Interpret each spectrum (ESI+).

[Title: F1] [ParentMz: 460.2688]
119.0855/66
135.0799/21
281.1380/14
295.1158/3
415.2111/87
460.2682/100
Best ion formula, uncertain: C26H38NO6+. RT 33 s.
Peak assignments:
460.2682: C26H38NO6+ precursor
415.2111: C24H31O6+ (C2H7N lost)
281.1380: C15H21O5+
135.0799: C9H11O+
119.0855: C9H11+

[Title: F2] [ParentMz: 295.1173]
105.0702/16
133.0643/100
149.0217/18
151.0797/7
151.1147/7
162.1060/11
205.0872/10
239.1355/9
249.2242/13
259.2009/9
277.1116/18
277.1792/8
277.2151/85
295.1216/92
Precursor loses C6H10O5 to 133.0643. Low-mass fragments fit 105.0702 C8H9+. RT 34 s.

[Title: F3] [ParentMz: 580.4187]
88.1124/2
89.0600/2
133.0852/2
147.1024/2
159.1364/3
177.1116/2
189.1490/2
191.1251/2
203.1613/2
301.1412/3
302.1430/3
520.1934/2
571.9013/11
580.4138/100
Low-mass fragments fit 89.0600 C4H9O2+, 88.1124 C5H14N+. RT 48 s.

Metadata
Source: Homo sapiens
Time: 12 months
Clinical group: fatty liver disease (NAFLD)
Method: positive mode QTOF
Material: serum
Treatment: subcutaneous leptin
Title: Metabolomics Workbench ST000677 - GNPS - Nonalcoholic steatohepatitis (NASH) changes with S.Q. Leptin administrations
